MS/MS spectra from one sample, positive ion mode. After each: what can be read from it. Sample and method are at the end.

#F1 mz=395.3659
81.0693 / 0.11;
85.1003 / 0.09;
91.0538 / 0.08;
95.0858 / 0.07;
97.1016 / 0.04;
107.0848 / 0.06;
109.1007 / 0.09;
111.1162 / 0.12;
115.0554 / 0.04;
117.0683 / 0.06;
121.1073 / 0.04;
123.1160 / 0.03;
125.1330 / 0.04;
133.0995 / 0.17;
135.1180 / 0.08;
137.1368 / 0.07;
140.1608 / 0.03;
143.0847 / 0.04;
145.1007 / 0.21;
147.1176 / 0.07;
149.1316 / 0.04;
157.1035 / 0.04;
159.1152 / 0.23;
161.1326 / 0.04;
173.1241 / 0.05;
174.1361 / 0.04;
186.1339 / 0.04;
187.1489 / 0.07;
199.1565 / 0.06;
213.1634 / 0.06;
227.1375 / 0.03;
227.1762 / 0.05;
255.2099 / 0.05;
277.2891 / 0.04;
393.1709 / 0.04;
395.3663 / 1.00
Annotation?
Tentative composition C29H47+. It comes off at 9.3 min.

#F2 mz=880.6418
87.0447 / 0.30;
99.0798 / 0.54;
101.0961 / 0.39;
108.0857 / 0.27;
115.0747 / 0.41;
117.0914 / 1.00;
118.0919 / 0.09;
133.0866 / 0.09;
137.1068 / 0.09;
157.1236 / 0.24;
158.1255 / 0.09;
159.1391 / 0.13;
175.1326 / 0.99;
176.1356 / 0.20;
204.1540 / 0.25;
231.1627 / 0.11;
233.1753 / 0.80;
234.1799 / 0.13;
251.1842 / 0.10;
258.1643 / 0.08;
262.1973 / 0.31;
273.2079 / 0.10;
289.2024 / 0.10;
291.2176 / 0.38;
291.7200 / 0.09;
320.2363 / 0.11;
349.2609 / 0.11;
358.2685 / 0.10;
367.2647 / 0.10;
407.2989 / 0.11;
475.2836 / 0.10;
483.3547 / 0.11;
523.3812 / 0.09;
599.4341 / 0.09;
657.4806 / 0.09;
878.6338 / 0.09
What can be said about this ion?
Low-mass fragments fit 137.1068 C8H13N2+, 117.0914 C6H13O2+, 101.0961 C6H13O+, 87.0447 C4H7O2+. No confident formula. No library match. It comes off at 9.4 min.

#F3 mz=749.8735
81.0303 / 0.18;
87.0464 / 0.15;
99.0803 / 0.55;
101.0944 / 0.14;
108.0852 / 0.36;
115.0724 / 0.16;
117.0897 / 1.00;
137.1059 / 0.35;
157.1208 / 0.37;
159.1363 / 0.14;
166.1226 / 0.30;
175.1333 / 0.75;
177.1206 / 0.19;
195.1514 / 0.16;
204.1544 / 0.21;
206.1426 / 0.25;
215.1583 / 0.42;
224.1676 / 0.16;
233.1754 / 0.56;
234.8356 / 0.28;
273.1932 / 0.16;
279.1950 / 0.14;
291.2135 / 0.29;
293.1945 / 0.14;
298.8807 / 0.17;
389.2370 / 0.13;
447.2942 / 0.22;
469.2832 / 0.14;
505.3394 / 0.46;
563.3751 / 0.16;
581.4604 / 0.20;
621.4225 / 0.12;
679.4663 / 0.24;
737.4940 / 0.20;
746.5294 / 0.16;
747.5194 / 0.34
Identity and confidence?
Low-mass fragments fit 166.1226 C10H16NO+, 99.0803 C6H11O+. No confident formula. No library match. It comes off at 9.3 min.

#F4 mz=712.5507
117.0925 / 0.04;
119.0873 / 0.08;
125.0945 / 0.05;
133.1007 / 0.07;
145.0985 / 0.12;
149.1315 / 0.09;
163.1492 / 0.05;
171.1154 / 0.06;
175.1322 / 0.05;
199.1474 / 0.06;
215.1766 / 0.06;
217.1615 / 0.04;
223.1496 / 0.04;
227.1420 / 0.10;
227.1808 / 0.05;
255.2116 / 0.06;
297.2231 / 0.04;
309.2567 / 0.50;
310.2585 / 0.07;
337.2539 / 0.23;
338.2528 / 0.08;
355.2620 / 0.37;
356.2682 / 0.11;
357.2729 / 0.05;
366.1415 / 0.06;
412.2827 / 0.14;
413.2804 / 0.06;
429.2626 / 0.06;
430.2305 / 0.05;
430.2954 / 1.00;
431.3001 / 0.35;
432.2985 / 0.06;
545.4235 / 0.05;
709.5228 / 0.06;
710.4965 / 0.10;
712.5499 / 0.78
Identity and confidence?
Ion C44H74NO6+, likely [M+H]+ of C44H73NO6; structure open. Class: Steroids and steroid derivatives. It comes off at 9.3 min.
Peak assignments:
  712.5499: C44H74NO6+ (precursor)
  430.2954: C26H40NO4+
  429.2626: C26H37O5+
  412.2827: C26H38NO3+
  355.2620: C24H35O2+
  338.2528: C16H36NO6+
  309.2567: C23H33+
  227.1420: C16H19O+
  199.1474: C15H19+
  175.1322: C9H19O3+
  149.1315: C11H17+
  133.1007: C10H13+
Chance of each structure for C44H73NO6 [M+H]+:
  CCCCCCCCC=CCCCCCCCC(=O)OC1CCC2(C)C(CCC3C2CC(=O)C2(C)C(C(C)CCC(=O)NCC(=O)O)CCC32)C1 (in silico) (0.16)
  something else (0.84)

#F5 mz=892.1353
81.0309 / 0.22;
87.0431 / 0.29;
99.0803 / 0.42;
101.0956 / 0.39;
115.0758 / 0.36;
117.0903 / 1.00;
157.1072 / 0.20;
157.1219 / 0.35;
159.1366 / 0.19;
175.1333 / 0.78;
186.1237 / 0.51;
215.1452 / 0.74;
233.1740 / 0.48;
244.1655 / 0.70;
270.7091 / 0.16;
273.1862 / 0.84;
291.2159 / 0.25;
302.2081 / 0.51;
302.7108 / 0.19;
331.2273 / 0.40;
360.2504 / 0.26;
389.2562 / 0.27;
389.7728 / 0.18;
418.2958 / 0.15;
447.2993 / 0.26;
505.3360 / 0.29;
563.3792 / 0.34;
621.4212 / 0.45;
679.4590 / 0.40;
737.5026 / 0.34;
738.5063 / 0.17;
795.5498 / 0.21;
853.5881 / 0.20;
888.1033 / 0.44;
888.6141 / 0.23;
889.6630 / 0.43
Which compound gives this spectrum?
Low-mass fragments fit 157.1072 C6H13N4O+, 115.0758 C6H11O2+, 99.0803 C6H11O+, 87.0431 C4H7O2+. No confident formula. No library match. It comes off at 9.3 min.

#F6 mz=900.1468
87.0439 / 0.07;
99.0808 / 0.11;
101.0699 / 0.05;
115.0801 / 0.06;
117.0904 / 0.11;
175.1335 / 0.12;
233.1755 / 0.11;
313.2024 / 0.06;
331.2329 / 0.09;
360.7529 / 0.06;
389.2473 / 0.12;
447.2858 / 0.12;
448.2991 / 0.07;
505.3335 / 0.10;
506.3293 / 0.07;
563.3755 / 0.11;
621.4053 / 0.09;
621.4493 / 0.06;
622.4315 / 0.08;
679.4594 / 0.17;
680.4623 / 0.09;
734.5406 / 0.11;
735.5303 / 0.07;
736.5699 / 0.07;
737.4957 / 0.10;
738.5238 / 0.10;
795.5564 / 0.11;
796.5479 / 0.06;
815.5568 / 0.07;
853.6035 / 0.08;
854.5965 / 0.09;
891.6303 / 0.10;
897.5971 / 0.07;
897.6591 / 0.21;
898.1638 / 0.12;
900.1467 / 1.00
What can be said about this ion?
Low-mass fragments fit 101.0699 C4H9N2O+, 99.0808 C6H11O+, 87.0439 C4H7O2+. No confident formula. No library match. It comes off at 9.3 min.

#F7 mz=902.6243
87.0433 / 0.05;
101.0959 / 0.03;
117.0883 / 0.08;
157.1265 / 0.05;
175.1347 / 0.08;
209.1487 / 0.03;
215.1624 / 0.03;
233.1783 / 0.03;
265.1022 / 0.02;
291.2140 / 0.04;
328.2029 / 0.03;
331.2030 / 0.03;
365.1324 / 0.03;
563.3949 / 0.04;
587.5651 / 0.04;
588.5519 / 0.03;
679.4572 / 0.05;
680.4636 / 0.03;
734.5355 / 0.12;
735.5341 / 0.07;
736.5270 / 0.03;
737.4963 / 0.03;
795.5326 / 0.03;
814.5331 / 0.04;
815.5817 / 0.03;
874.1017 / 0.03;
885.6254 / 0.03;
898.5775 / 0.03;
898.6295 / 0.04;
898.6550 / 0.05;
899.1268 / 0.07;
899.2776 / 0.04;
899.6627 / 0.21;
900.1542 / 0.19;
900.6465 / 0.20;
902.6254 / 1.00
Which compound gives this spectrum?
Low-mass fragments fit 101.0959 C6H13O+, 87.0433 C4H7O2+. No confident formula. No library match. It comes off at 9.3 min.

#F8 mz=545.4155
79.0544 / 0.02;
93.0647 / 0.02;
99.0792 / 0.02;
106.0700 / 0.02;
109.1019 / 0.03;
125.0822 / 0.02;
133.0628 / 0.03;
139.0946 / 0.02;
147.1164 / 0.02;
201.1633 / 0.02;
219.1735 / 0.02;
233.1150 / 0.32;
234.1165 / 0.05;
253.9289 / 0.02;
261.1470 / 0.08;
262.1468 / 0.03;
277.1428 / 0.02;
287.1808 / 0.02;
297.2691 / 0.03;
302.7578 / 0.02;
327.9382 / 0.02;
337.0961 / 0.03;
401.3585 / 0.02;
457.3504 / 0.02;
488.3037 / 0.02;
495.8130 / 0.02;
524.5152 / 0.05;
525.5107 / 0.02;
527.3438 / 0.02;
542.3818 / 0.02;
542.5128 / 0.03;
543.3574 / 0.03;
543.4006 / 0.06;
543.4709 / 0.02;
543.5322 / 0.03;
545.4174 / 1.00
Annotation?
Low-mass fragments fit 147.1164 C11H15+, 79.0544 C6H7+. No confident formula. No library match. It comes off at 9.3 min.

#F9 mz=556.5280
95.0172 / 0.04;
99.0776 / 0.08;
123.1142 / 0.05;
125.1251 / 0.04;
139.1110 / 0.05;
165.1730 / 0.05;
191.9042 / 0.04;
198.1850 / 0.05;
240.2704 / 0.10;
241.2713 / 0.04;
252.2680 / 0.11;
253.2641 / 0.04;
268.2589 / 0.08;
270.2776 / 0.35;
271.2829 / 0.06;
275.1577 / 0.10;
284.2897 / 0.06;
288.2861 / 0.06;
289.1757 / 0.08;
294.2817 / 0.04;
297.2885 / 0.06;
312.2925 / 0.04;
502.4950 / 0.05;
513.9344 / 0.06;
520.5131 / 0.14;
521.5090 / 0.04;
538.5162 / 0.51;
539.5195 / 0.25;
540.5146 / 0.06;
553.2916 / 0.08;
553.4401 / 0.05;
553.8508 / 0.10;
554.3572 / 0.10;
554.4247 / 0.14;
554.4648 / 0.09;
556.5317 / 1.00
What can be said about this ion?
Tentative composition C34H70NO4+. It comes off at 9.3 min.

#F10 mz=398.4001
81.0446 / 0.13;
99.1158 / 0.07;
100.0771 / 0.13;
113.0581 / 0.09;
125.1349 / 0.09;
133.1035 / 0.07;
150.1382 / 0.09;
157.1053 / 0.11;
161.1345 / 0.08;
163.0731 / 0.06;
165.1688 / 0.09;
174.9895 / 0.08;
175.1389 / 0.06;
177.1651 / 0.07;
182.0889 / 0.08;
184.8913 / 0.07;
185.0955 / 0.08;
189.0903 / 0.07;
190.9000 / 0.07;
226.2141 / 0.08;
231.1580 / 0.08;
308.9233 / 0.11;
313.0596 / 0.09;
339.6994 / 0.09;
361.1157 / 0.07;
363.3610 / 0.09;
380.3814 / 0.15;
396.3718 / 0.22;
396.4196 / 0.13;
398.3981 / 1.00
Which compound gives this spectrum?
Tentative composition C25H52NO2+. A better scan would help confirm this. It comes off at 9.2 min.

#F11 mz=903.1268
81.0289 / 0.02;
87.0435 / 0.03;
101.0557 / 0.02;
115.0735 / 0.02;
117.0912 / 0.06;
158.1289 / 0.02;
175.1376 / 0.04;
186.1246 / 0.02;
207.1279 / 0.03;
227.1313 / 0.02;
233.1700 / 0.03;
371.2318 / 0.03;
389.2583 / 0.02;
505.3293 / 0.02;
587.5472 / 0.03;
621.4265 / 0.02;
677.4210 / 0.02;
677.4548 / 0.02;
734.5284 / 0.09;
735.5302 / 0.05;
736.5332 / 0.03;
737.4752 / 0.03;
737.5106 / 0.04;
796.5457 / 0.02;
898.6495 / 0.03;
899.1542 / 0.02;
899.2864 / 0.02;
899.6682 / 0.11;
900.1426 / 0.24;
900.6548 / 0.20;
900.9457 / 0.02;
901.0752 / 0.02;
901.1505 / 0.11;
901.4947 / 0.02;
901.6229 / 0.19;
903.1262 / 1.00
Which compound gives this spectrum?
Low-mass fragments fit 117.0912 C6H13O2+, 87.0435 C4H7O2+. No confident formula. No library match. It comes off at 9.3 min.

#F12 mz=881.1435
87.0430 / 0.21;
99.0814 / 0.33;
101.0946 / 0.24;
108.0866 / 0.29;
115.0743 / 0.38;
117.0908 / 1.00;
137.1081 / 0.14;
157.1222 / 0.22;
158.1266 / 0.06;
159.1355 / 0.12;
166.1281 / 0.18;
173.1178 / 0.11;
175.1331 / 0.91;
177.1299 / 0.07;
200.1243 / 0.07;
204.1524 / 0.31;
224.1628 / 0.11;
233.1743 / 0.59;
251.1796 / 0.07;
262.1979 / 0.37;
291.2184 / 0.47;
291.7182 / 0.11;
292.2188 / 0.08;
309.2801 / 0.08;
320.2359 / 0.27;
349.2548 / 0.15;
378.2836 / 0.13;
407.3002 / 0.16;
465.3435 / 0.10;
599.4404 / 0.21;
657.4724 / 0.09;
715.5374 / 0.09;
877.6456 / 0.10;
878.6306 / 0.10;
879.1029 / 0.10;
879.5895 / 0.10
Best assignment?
Low-mass fragments fit 173.1178 C9H17O3+, 157.1222 C9H17O2+, 87.0430 C4H7O2+. No confident formula. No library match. It comes off at 9.3 min.

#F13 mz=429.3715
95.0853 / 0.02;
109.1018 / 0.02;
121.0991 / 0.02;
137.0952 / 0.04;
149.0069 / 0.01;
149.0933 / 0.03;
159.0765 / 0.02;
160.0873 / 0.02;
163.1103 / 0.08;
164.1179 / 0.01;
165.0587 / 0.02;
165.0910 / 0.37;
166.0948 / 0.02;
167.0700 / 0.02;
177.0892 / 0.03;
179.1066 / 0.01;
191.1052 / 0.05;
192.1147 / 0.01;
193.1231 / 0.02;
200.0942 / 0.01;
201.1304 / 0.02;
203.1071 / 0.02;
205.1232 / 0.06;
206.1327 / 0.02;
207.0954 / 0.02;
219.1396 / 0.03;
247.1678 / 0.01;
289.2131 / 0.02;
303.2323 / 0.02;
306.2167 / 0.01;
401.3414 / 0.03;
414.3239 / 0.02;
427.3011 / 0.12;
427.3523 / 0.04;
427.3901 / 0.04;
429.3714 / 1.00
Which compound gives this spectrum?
The ion is C29H49O2+. A better scan would help confirm this. It comes off at 9.2 min.
Peak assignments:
  429.3714: C29H49O2+ (precursor)
  401.3414: C27H45O2+
  303.2323: C20H31O2+
  203.1071: C13H15O2+
  191.1052: C12H15O2+
  165.0910: C10H13O2+
  137.0952: C9H13O+
  109.1018: C8H13+
  95.0853: C7H11+

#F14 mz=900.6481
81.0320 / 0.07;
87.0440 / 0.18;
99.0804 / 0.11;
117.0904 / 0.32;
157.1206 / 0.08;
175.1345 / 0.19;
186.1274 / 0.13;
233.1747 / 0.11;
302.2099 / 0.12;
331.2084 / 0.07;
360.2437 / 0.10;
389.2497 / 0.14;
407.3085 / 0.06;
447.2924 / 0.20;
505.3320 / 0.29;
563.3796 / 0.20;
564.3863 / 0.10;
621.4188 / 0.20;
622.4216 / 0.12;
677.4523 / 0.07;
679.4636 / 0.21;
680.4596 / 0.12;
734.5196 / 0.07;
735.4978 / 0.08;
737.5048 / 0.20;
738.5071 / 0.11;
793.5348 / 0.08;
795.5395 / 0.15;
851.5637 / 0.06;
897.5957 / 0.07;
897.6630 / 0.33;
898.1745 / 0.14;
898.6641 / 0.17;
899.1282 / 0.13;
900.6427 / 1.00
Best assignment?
Low-mass fragments fit 99.0804 C6H11O+, 87.0440 C4H7O2+. No confident formula. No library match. It comes off at 9.3 min.

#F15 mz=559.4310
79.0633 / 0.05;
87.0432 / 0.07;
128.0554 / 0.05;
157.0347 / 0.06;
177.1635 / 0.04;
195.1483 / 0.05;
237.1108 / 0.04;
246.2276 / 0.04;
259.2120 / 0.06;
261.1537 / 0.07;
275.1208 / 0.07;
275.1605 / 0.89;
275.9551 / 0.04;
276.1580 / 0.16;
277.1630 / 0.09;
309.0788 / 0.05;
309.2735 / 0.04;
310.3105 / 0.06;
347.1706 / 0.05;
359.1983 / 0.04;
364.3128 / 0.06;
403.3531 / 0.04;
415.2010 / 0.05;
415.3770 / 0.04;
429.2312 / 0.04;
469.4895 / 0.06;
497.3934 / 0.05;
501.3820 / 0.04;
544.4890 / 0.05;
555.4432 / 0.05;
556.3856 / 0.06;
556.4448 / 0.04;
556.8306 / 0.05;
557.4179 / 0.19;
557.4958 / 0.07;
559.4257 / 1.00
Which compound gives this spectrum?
Low-mass fragments fit 87.0432 C4H7O2+. Ranked ion formulas (unconfirmed): C30H59N2O7+ (63% of fragment height). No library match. It comes off at 9.2 min.

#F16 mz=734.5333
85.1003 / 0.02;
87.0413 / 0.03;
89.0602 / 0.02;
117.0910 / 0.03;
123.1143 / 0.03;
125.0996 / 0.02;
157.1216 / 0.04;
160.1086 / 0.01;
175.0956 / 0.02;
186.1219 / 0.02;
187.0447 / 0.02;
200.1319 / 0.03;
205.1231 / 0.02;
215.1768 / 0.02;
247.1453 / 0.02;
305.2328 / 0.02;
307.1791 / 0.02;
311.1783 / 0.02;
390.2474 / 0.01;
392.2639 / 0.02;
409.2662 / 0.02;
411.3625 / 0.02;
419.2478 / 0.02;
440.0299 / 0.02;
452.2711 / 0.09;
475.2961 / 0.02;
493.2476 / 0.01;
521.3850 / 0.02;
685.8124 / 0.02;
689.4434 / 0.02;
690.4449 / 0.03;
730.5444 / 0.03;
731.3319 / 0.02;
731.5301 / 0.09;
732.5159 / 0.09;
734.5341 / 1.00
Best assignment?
The ion is C44H73NNaO6+. Another ion of the same compound would help confirm this. It comes off at 9.3 min.

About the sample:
Organism or sample type: Homo sapiens
Instrument: maXis
Material: feces
Data set: Danone fermentation study
Repository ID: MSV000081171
